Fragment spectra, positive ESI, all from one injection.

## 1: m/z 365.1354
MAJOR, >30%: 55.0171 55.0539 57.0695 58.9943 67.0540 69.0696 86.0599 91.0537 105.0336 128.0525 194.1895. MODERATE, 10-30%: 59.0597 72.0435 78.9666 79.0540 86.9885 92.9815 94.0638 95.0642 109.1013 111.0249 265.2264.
Best ion formula, uncertain: C20H22NaO5+. A better scan would help confirm this. Much of the strong signal is not assigned to this ion. Elutes at 11.9 min.

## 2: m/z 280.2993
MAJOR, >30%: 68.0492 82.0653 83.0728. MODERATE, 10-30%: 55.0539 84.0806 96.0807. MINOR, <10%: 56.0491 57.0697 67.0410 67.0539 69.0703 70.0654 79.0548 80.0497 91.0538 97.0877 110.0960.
C19H38N+; most likely C19H37N as [M+H]+. No structure assigned. Confidence 0.76. Elutes at 11.4 min.
Peak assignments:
- m/z 55.0539 C4H7+
- m/z 57.0697 C4H9+
- m/z 67.0539 C5H7+
- m/z 68.0492 C4H6N+
- m/z 69.0703 C5H9+
- m/z 82.0653 C5H8N+
- m/z 84.0806 C5H10N+
- m/z 96.0807 C6H10N+
- m/z 110.0960 C7H12N+
Possible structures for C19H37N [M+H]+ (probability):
- CCCCCCCCCCCCCCC1CCN=C1C (in silico) (11%)
- 6-tetradecyl-2,3,4,5-tetrahydropyridine, CCCCCCCCCCCCCCC1=NCCCC1 (6%)
- not listed (83%)

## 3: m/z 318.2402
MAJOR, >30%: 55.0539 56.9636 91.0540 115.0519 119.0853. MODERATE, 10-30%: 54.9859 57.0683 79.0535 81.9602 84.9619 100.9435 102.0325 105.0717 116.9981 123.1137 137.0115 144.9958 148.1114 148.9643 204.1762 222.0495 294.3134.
The ion is C18H33NNaO2+. Another ion of the same compound would help confirm this. Much of the strong signal is not assigned to this ion. Elutes at 12.2 min.

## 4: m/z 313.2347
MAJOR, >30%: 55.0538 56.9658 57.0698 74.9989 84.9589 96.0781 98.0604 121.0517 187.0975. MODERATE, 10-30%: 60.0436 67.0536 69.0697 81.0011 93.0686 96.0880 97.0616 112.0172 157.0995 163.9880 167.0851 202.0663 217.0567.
By mass alone: 98.0604 C5H8NO+, 69.0697 C5H9+, 67.0536 C5H7+, 60.0436 C2H6NO+, 57.0698 C4H9+, 55.0538 C4H7+. No confident formula. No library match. Elutes at 11.3 min.

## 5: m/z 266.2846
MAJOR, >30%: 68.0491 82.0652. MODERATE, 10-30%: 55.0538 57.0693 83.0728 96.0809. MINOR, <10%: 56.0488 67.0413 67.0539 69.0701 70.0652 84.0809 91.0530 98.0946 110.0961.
[M+H]+ of C18H35N; a weak lead is 5-methyl-4-tridecyl-3,4-dihydro-2H-pyrrole, CCCCCCCCCCCCCC1CCN=C1C or something close to it. Confidence 0.58. Elutes at 11.8 min.
Peak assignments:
- m/z 55.0538 C4H7+
- m/z 57.0693 C4H9+
- m/z 67.0539 C5H7+
- m/z 68.0491 C4H6N+
- m/z 70.0652 C4H8N+
- m/z 82.0652 C5H8N+
- m/z 84.0809 C5H10N+
- m/z 96.0809 C6H10N+
- m/z 110.0961 C7H12N+
Possible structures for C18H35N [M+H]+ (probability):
- 5-methyl-4-tridecyl-3,4-dihydro-2H-pyrrole, CCCCCCCCCCCCCC1CCN=C1C (58%)
- 6-tridecyl-2,3,4,5-tetrahydropyridine, CCCCCCCCCCCCCC1=NCCCC1 (5%)
- not listed (37%)

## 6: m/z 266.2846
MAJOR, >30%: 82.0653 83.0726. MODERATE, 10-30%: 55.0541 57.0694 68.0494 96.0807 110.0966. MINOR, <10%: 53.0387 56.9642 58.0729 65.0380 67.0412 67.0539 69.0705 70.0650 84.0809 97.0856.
[M+H]+ of C18H35N; a weak lead is 5-methyl-4-tridecyl-3,4-dihydro-2H-pyrrole, CCCCCCCCCCCCCC1CCN=C1C or something close to it. Confidence 0.58. Elutes at 11.2 min.
Peak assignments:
- m/z 55.0541 C4H7+
- m/z 57.0694 C4H9+
- m/z 67.0539 C5H7+
- m/z 68.0494 C4H6N+
- m/z 82.0653 C5H8N+
- m/z 84.0809 C5H10N+
- m/z 96.0807 C6H10N+
- m/z 110.0966 C7H12N+
Possible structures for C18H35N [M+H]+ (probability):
- 5-methyl-4-tridecyl-3,4-dihydro-2H-pyrrole, CCCCCCCCCCCCCC1CCN=C1C (58%)
- 6-tridecyl-2,3,4,5-tetrahydropyridine, CCCCCCCCCCCCCC1=NCCCC1 (5%)
- not listed (37%)

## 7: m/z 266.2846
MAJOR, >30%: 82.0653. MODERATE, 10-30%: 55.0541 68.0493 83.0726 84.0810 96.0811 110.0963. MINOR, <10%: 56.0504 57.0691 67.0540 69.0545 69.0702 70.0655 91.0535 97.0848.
[M+H]+ of C18H35N; a weak lead is 5-methyl-4-tridecyl-3,4-dihydro-2H-pyrrole, CCCCCCCCCCCCCC1CCN=C1C or something close to it. Confidence 0.58. Elutes at 11.7 min.
Peak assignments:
- m/z 55.0541 C4H7+
- m/z 57.0691 C4H9+
- m/z 67.0540 C5H7+
- m/z 68.0493 C4H6N+
- m/z 69.0702 C5H9+
- m/z 70.0655 C4H8N+
- m/z 82.0653 C5H8N+
- m/z 84.0810 C5H10N+
- m/z 96.0811 C6H10N+
- m/z 110.0963 C7H12N+
Possible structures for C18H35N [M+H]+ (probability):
- 5-methyl-4-tridecyl-3,4-dihydro-2H-pyrrole, CCCCCCCCCCCCCC1CCN=C1C (58%)
- 6-tridecyl-2,3,4,5-tetrahydropyridine, CCCCCCCCCCCCCC1=NCCCC1 (5%)
- not listed (37%)

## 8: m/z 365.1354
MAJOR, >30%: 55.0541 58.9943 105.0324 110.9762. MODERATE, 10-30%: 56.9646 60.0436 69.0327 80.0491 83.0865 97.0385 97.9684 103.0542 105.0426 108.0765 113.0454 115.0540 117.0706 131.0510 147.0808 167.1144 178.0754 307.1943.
Best ion formula, uncertain: C20H22NaO5+. A better scan would help confirm this. Much of the strong signal is not assigned to this ion. Elutes at 11.9 min.

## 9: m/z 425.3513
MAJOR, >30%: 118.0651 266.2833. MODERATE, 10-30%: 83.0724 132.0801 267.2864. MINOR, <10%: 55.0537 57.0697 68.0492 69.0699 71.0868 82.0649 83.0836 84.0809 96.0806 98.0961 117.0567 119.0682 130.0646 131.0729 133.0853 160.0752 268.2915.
By mass alone: 132.0801 C9H10N+, 130.0646 C9H8N+, 118.0651 C8H8N+, 84.0809 C5H10N+, 82.0649 C5H8N+, 55.0537 C4H7+. Candidate ion formulas, none certain: C28H45N2O+, score 0.16. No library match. Elutes at 11.7 min.

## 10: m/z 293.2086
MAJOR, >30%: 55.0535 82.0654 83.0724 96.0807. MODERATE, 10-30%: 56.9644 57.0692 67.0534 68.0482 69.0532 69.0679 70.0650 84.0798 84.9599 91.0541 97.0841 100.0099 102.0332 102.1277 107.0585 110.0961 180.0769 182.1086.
By mass alone: 102.1277 C6H16N+, 91.0541 C7H7+, 84.0798 C5H10N+, 82.0654 C5H8N+, 70.0650 C4H8N+, 67.0534 C5H7+, 57.0692 C4H9+, 55.0535 C4H7+. No confident formula. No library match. Elutes at 11.7 min.

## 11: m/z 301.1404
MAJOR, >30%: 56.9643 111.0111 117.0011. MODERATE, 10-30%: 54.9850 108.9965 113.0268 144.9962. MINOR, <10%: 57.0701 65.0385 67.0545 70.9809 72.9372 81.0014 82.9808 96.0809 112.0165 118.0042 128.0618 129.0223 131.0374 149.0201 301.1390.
Best ion formula, uncertain: C16H22NaO4+. A better scan would help confirm this. Much of the strong signal is not assigned to this ion. Elutes at 12.5 min.

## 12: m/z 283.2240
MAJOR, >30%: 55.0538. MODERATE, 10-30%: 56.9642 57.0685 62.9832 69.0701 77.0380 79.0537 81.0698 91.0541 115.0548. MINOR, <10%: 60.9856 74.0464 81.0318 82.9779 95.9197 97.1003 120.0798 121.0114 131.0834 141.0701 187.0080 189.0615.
By mass alone: 97.1003 C7H13+, 81.0698 C6H9+, 79.0537 C6H7+, 77.0380 C6H5+, 69.0701 C5H9+, 55.0538 C4H7+. No confident formula. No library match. Elutes at 12.3 min.

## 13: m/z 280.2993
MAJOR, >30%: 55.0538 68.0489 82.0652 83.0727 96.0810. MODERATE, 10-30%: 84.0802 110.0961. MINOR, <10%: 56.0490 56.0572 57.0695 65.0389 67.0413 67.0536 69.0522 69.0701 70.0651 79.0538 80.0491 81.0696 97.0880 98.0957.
C19H38N+; most likely C19H37N as [M+H]+. No structure assigned. Confidence 0.76. Elutes at 11.5 min.
Peak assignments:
- m/z 55.0538 C4H7+
- m/z 56.0490 C3H6N+
- m/z 57.0695 C4H9+
- m/z 67.0536 C5H7+
- m/z 68.0489 C4H6N+
- m/z 69.0701 C5H9+
- m/z 70.0651 C4H8N+
- m/z 81.0696 C6H9+
- m/z 82.0652 C5H8N+
- m/z 84.0802 C5H10N+
- m/z 96.0810 C6H10N+
- m/z 98.0957 C6H12N+
- m/z 110.0961 C7H12N+
Possible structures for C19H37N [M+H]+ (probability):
- CCCCCCCCCCCCCCC1CCN=C1C (in silico) (11%)
- 6-tetradecyl-2,3,4,5-tetrahydropyridine, CCCCCCCCCCCCCCC1=NCCCC1 (6%)
- not listed (83%)

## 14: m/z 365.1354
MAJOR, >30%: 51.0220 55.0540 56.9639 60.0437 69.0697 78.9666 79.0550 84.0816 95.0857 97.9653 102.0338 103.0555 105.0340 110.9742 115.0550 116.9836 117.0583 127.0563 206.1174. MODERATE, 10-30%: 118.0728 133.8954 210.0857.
By mass alone: 102.0338 C7H4N+, 95.0857 C7H11+, 69.0697 C5H9+, 60.0437 C2H6NO+, 55.0540 C4H7+. No confident formula. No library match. Elutes at 12.0 min.

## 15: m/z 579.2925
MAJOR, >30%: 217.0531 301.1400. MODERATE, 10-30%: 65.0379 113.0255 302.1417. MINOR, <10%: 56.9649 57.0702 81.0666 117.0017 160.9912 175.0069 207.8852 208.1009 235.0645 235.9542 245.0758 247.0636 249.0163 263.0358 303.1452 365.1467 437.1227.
Best ion formula, uncertain: C32H44NaO8+. A better scan would help confirm this. Confidence 0.87. Elutes at 12.4 min.
Peak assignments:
- m/z 57.0702 C4H9+
- m/z 65.0379 C5H5+
- m/z 301.1400 C16H22NaO4+

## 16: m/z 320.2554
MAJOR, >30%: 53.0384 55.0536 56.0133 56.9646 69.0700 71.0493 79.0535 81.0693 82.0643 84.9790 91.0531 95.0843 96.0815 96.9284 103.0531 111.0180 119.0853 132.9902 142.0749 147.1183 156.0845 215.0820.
By mass alone: 119.0853 C9H11+, 111.0180 C4H3N2O2+, 82.0643 C5H8N+, 81.0693 C6H9+, 79.0535 C6H7+, 71.0493 C4H7O+, 69.0700 C5H9+, 56.0133 C2H2NO+, 55.0536 C4H7+, 53.0384 C4H5+. No confident formula. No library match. Elutes at 12.1 min.

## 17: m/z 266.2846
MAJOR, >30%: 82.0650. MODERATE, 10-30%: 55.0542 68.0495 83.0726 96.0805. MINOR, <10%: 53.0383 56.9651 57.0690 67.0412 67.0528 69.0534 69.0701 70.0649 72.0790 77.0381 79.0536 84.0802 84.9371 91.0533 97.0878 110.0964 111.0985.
[M+H]+ of C18H35N; a weak lead is 5-methyl-4-tridecyl-3,4-dihydro-2H-pyrrole, CCCCCCCCCCCCCC1CCN=C1C or something close to it. Confidence 0.57. Elutes at 11.8 min.
Peak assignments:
- m/z 53.0383 C4H5+
- m/z 55.0542 C4H7+
- m/z 57.0690 C4H9+
- m/z 68.0495 C4H6N+
- m/z 70.0649 C4H8N+
- m/z 79.0536 C6H7+
- m/z 82.0650 C5H8N+
- m/z 84.0802 C5H10N+
- m/z 96.0805 C6H10N+
- m/z 110.0964 C7H12N+
Possible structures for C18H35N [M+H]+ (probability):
- 5-methyl-4-tridecyl-3,4-dihydro-2H-pyrrole, CCCCCCCCCCCCCC1CCN=C1C (57%)
- 6-tridecyl-2,3,4,5-tetrahydropyridine, CCCCCCCCCCCCCC1=NCCCC1 (5%)
- not listed (38%)

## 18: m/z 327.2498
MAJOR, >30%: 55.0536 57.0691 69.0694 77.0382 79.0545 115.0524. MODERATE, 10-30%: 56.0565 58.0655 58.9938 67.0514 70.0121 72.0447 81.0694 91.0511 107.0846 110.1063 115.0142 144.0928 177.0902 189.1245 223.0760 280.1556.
By mass alone: 107.0846 C8H11+, 81.0694 C6H9+, 79.0545 C6H7+, 77.0382 C6H5+, 72.0447 C3H6NO+, 69.0694 C5H9+, 58.0655 C3H8N+, 57.0691 C4H9+, 55.0536 C4H7+. No confident formula. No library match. Elutes at 12.3 min.

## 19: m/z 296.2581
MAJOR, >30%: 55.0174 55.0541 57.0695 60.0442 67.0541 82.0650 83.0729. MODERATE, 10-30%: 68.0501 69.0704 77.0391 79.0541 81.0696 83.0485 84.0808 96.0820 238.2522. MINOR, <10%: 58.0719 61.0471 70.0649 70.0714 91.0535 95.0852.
C18H34NO2+; most likely C18H33NO2 as [M+H]+. No structure assigned. Confidence 0.83. Elutes at 12.2 min.
Peak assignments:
- m/z 55.0174 C3H3O+
- m/z 55.0541 C4H7+
- m/z 57.0695 C4H9+
- m/z 60.0442 C2H6NO+
- m/z 67.0541 C5H7+
- m/z 68.0501 C4H6N+
- m/z 69.0704 C5H9+
- m/z 70.0649 C4H8N+
- m/z 77.0391 C6H5+
- m/z 79.0541 C6H7+
- m/z 81.0696 C6H9+
- m/z 82.0650 C5H8N+
- m/z 83.0485 C5H7O+
- m/z 84.0808 C5H10N+
- m/z 91.0535 C7H7+
- m/z 95.0852 C7H11+
- m/z 238.2522 C16H32N+ loss of C2H2O2

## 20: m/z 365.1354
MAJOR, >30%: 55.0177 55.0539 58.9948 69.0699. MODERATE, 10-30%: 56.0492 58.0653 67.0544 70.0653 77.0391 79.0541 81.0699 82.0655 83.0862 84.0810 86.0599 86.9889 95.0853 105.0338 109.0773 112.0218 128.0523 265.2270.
By mass alone: 95.0853 C7H11+, 86.0599 C4H8NO+, 84.0810 C5H10N+, 82.0655 C5H8N+, 81.0699 C6H9+, 79.0541 C6H7+, 77.0391 C6H5+, 70.0653 C4H8N+, 69.0699 C5H9+, 67.0544 C5H7+, 58.0653 C3H8N+, 56.0492 C3H6N+, 55.0539 C4H7+, 55.0177 C3H3O+. Candidate ion formulas, none certain: C18H25N2O2S2+, score 0.34. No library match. Elutes at 11.8 min.

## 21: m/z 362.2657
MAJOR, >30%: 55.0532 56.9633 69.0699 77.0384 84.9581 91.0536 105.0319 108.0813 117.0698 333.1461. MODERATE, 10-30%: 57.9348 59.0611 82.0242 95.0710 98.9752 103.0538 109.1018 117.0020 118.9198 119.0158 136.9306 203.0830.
By mass alone: 117.0698 C9H9+, 108.0813 C7H10N+, 103.0538 C8H7+, 91.0536 C7H7+, 77.0384 C6H5+, 69.0699 C5H9+. No confident formula. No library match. Elutes at 12.0 min.

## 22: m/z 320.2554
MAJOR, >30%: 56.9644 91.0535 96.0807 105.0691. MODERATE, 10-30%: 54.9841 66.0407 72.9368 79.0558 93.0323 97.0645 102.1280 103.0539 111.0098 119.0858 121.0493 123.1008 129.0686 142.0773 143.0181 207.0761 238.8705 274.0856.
By mass alone: 119.0858 C9H11+, 105.0691 C8H9+, 103.0539 C8H7+, 102.1280 C6H16N+, 97.0645 C6H9O+, 96.0807 C6H10N+, 91.0535 C7H7+. No confident formula. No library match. Elutes at 12.2 min.

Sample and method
Listed for the study as a whole: bacterial community associated with wheatgrass, Agropyron cristatum
MS platform: Agilent iFunnel 6550 Q-ToF LC/MS System
Study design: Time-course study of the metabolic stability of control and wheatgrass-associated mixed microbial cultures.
Material: mixed microbial culture
Project: Metabolic output from Wheatgrass Mixed Microbial Culture
